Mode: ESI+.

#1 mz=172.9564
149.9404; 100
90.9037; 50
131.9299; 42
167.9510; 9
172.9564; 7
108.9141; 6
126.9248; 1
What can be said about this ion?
Reads as inorganic or metal-containing ion. Estimated probability 0.80. Eluted at 7.1 min.

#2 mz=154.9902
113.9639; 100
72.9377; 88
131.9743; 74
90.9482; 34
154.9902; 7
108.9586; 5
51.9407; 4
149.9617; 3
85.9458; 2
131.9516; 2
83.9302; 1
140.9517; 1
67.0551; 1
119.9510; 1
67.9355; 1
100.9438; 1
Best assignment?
Reads as inorganic or metal-containing ion. Estimated probability 0.80. Eluted at 7.1 min.

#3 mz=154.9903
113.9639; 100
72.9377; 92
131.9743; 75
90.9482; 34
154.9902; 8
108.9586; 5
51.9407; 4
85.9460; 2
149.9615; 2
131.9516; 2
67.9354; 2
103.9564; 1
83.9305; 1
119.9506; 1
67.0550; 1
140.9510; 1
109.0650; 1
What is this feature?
Reads as inorganic or metal-containing ion. Estimated probability 0.80. Eluted at 7.2 min.

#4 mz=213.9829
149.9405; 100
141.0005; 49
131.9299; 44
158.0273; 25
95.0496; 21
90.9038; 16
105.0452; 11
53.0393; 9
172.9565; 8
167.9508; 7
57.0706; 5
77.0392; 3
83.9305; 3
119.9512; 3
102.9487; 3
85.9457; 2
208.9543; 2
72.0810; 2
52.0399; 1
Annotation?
Reads as inorganic or metal-containing ion. A better scan would help confirm this. Estimated probability 0.78. Eluted at 7.2 min.

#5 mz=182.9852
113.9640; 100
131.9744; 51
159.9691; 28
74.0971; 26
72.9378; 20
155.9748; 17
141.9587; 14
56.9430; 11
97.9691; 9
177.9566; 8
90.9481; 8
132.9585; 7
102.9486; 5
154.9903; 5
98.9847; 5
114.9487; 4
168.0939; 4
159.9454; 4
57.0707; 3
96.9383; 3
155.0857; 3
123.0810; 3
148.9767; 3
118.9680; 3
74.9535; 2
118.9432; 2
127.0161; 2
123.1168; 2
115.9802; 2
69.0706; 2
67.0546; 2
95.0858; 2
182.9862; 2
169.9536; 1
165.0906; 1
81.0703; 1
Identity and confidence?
Reads as inorganic or metal-containing ion. Estimated probability 0.80. Eluted at 7.2 min.

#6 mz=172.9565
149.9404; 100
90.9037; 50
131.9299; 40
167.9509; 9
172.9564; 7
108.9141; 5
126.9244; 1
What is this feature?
Reads as inorganic or metal-containing ion. Estimated probability 0.80. Eluted at 7.3 min.

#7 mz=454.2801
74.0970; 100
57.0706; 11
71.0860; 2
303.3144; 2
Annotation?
Ion formula probably C24H40NO7+. A better scan would help confirm this. Estimated probability 0.71. Eluted at 7.3 min.

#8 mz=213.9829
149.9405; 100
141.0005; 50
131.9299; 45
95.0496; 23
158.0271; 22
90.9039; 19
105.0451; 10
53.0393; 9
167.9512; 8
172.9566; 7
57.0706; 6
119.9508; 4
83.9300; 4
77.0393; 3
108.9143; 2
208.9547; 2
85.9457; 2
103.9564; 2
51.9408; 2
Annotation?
Reads as inorganic or metal-containing ion. A better scan would help confirm this. Estimated probability 0.78. Eluted at 7.3 min.

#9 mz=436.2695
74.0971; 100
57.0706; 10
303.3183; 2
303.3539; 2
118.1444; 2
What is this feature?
Ion formula probably C24H38NO6+. Another ion of the same compound would help confirm this. Estimated probability 0.50. Eluted at 7.3 min.

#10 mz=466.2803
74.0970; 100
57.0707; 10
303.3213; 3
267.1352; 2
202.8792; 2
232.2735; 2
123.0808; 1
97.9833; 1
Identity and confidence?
Small ions: 74.0970 C4H12N+. Candidate ion formulas, none certain: C25H40NO7+ 0.58. Eluted at 7.3 min.

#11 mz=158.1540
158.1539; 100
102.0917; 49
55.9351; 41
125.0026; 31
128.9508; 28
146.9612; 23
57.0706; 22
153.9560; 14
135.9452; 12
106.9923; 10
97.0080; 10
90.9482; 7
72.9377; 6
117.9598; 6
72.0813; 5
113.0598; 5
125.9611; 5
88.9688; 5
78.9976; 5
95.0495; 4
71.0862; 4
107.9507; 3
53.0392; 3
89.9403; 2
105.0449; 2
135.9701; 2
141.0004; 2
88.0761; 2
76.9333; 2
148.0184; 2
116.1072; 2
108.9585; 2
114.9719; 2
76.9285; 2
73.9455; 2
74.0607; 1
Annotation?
Losses from the precursor: C4H8 to 102.0917. Fragment formulas: 102.0917 C5H12NO+, 72.0813 C4H10N+, 57.0706 C4H9+. Ion C9H20NO+, likely [M+H]+ of C9H19NO; structure open. Eluted at 7.4 min.

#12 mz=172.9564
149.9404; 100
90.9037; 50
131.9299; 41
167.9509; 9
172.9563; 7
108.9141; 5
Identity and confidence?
Reads as inorganic or metal-containing ion. Estimated probability 0.80. Eluted at 7.4 min.

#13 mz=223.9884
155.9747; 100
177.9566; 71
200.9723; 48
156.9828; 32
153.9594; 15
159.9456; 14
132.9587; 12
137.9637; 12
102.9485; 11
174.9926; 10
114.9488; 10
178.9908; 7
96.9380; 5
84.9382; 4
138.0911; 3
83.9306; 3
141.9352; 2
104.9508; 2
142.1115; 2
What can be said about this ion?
Reads as inorganic or metal-containing ion. Estimated probability 0.80. Eluted at 7.4 min.

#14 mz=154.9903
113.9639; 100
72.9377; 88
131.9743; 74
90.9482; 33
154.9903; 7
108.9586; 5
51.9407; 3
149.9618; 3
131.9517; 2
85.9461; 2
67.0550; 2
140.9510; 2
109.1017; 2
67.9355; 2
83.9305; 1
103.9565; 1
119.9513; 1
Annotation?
Reads as inorganic or metal-containing ion. Estimated probability 0.80. Eluted at 7.4 min.

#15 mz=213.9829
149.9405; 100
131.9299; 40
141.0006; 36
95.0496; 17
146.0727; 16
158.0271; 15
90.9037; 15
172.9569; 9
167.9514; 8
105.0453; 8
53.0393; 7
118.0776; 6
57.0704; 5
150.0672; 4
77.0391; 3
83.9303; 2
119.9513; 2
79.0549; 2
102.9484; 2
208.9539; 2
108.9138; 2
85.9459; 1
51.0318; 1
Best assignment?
Reads as inorganic or metal-containing ion. A better scan would help confirm this. Estimated probability 0.78. Eluted at 7.4 min.

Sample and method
Source given for the study: environmental samples
Acquired on: Q Exactive
Method: LC-MS/MS positive mode, Q Exactive
Setting: shipboard incubation experiment
Material: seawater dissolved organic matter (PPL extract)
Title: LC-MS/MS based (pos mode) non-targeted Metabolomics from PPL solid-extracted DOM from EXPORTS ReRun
Tags: dom, EXPORTS, Marine Metabolomics
